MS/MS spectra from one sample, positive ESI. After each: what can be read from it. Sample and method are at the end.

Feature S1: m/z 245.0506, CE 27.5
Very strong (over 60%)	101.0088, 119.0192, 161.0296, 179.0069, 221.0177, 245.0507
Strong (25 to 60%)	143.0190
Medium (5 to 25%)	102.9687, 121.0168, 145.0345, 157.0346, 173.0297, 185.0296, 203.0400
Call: Losses from the precursor: C2H2O to 203.0400, C2H4O2 to 185.0296.

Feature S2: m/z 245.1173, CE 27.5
Very strong (over 60%)	121.0651 [C8H9O+ (C7H8O2 lost)]
Strong (25 to 60%)	137.0599 [C8H9O2+ (C7H8O lost)], 151.0755 [C9H11O2+ (C6H6O lost)], 245.1174 [precursor]
Medium (5 to 25%)	53.0395 [C4H5+ (C11H12O3 lost)], 91.0549 [C7H7+ (C8H10O3 lost)], 93.0705 [C7H9+ (C8H8O3 lost)], 95.0497 [C6H7O+ (C9H10O2 lost)], 103.0547 [C8H7+ (C7H10O3 lost)], 107.0496 [C7H7O+ (C8H10O2 lost)], 123.0808 [C8H11O+ (C7H6O2 lost)]
Weak (up to 5%)	79.0550 [C6H7+ (C9H10O3 lost)], 133.0651 [C9H9O+ (C6H8O2 lost)], 136.0520
Call: Tentatively Batatasin IV, COc1cc(O)cc(CCc2ccccc2O)c1 (C15H16O3, [M+H]+).
Structure candidates for C15H16O3 [M+H]+, most likely first: Batatasin IV, COc1cc(O)cc(CCc2ccccc2O)c1: 64%; batatasin III, COc1cc(O)cc(CCc2cccc(O)c2)c1: 19%; something else: 17%

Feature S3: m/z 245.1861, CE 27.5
Very strong (over 60%)	86.0971 [C5H12N+ (C7H13NO3 lost)]
Medium (5 to 25%)	69.0707 [C5H9+ (C7H16N2O3 lost)]
Call: Tentatively H-Leu-Ile-OH, CCC(C)C(NC(=O)C(N)CC(C)C)C(=O)O or a related isomer (C12H24N2O3, [M+H]+). Likely class: Carboxylic acids and derivatives.
Structure candidates for C12H24N2O3 [M+H]+, most likely first: Isoleucylisoleucine, CCC(C)C(N)C(=O)NC(C(=O)O)C(C)CC: 6%; Leucylleucine, CC(C)CC(N)C(=O)NC(CC(C)C)C(=O)O: 5%; H-Leu-Ile-OH, CCC(C)C(NC(=O)C(N)CC(C)C)C(=O)O: 5%; H-Ile-Leu-OH, CCC(C)C(N)C(=O)NC(CC(C)C)C(=O)O: 4%; something else: 80%

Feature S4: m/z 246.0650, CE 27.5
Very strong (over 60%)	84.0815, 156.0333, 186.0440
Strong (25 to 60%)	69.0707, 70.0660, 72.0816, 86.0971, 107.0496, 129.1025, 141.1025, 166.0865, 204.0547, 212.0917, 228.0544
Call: Probably not a sample metabolite as such: calcium adduct ion, CaC8H16NO5+.

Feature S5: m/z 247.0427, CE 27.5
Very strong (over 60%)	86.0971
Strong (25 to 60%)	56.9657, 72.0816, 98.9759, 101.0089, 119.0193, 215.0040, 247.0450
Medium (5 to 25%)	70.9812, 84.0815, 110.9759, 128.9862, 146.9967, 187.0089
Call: Not annotated.

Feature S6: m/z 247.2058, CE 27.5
Very strong (over 60%)	247.2059 [precursor]
Strong (25 to 60%)	81.0706 [C6H9+ (C11H18O lost)], 93.0706 [C7H9+ (C10H18O lost)], 95.0861 [C7H11+ (C10H16O lost)], 107.0860 [C8H11+ (C9H16O lost)], 173.1326 [C13H17+ (C4H10O lost)], 175.0392, 203.1797 [C15H23+ (C2H4O lost)], 229.1951 [C17H25+ (H2O lost)]
Medium (5 to 25%)	105.0703 [C8H9+ (C9H18O lost)], 121.1016 [C9H13+ (C8H14O lost)], 145.1013 [C11H13+ (C6H14O lost)], 159.1170 [C12H15+ (C5H12O lost)], 229.0863
Call: Tentatively the lipid FA 17:3 (C17H28O2, [M+H-H2O]+).

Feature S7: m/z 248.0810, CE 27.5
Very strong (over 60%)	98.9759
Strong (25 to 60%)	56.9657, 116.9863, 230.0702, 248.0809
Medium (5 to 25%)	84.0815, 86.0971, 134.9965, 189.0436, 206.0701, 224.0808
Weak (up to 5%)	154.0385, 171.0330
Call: Probably not a sample metabolite as such: calcium adduct ion, CaC8H18NO5+.

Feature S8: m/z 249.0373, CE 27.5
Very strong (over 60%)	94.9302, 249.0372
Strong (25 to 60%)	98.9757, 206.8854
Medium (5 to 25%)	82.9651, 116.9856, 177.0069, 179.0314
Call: Reads as inorganic or metal-containing ion.

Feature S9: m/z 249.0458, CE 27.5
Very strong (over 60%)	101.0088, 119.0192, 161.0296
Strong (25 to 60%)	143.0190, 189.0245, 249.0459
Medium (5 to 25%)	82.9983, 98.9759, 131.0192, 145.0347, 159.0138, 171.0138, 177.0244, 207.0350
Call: Losses from the precursor: C2H2O to 207.0350, C2H4O2 to 189.0245.

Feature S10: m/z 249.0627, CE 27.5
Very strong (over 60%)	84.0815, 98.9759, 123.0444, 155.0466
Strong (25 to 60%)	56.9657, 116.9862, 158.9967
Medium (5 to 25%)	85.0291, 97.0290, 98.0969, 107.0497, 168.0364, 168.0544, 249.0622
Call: Low-mass fragments fit 123.0444 C7H7O2+, 107.0497 C7H7O+, 98.0969 C6H12N+, 97.0290 C5H5O2+, 85.0291 C4H5O2+, 84.0815 C5H10N+. Possible markers: 84.0815 (lysine or pipecolate immonium).

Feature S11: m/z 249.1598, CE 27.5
Very strong (over 60%)	84.0815 [C5H10N+ (C9H11NO2 lost)], 123.0443 [C7H7O2+ (C7H14N2 lost)]
Strong (25 to 60%)	56.9657, 249.1602 [precursor]
Medium (5 to 25%)	98.0969 [C6H12N+ (C8H9NO2 lost)], 98.9759, 100.9915, 107.0497 [C7H7O+ (C7H14N2O lost)], 116.9863, 120.0811 [C8H10N+ (C6H11NO2 lost)], 127.1232 [C7H15N2+ (C7H6O2 lost)], 155.0466, 163.0279, 207.0541
Call: Likely formula C14H20N2O2 ([M+H]+, ion C14H21N2O2+).

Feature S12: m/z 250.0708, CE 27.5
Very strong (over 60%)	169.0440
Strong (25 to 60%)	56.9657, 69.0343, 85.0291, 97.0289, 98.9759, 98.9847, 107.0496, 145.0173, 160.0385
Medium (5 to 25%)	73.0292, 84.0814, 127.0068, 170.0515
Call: Low-mass fragments fit 107.0496 C7H7O+, 97.0289 C5H5O2+, 85.0291 C4H5O2+, 84.0814 C5H10N+. Possible markers: 84.0814 (lysine or pipecolate immonium).

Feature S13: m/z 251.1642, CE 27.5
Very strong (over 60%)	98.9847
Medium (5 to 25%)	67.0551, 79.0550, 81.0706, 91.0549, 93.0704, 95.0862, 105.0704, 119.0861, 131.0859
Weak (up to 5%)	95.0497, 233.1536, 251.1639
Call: The ion is C15H23O3+. Much of the strong signal is not assigned to this ion.

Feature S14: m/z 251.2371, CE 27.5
Very strong (over 60%)	69.0707 [C5H9+ (C12H22O lost)], 81.0706 [C6H9+ (C11H22O lost)], 95.0861 [C7H11+ (C10H20O lost)], 98.9847, 251.2371 [precursor]
Strong (25 to 60%)	55.0551 [C4H7+ (C13H24O lost)], 67.0551 [C5H7+ (C12H24O lost)], 79.0549 [C6H7+ (C11H24O lost)], 83.0863 [C6H11+ (C11H20O lost)], 93.0705 [C7H9+ (C10H22O lost)], 97.1018 [C7H13+ (C10H18O lost)], 121.1015 [C9H13+ (C8H18O lost)], 135.1169 [C10H15+ (C7H16O lost)], 233.2265 [C17H29+ (H2O lost)]
Call: The ion is C17H31O+.

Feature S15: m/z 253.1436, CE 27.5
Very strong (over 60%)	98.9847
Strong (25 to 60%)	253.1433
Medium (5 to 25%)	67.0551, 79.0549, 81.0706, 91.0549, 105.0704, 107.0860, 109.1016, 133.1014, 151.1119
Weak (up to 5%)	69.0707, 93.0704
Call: The ion is C14H21O4+.

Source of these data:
Organism listed for the study: Bletilla striata
Instrument: Q Exactive
Study: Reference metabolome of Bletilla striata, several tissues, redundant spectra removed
